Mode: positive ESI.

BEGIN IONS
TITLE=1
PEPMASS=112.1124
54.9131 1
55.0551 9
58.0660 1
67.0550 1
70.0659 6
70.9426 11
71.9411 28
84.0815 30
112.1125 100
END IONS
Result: Ion formula probably C7H14N+. This ion alone may not settle the call. (p = 0.59). It comes off at 0.6 min. CE 30.
Assigned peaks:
- 112.1125 precursor
- 84.0815 C5H10N+
- 70.0659 C4H8N+
- 67.0550 C5H7+
- 55.0551 C4H7+

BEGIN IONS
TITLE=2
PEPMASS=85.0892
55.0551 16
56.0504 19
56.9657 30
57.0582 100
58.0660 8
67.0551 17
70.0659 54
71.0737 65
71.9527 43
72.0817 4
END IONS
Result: Losses from the precursor: C2H4 to 57.0582. By mass alone: 70.0659 C4H8N+, 58.0660 C3H8N+, 56.0504 C3H6N+, 55.0551 C4H7+. Often a marker: 70.0659 (proline immonium); isomers are possible. No formula scored well. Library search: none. It comes off at 0.6 min. CE 30.

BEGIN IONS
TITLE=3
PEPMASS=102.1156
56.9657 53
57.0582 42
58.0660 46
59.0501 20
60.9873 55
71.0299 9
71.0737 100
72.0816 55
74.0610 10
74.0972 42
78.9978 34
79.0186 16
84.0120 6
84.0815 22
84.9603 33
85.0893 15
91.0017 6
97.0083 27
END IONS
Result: Losses from the precursor: CH5N to 71.0737, C2H7N to 57.0582. By mass alone: 74.0972 C4H12N+, 72.0816 C4H10N+, 58.0660 C3H8N+. No formula scored well. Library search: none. The spectrum may be mixed. It comes off at 0.6 min. CE 30.

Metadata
Species: Homo sapiens
Mass spectrometer: Thermo Q Exactive Orbitrap
Time: 24 h
Strain: T24 bladder cancer cell line
Material: cultured cells
Method: positive mode, reversed phase
Run details: sample source: T24 cells; chromatography: Reversed phase; Acquity UPLC HSS T3 (150 x 2.1mm,1.8um)
Project: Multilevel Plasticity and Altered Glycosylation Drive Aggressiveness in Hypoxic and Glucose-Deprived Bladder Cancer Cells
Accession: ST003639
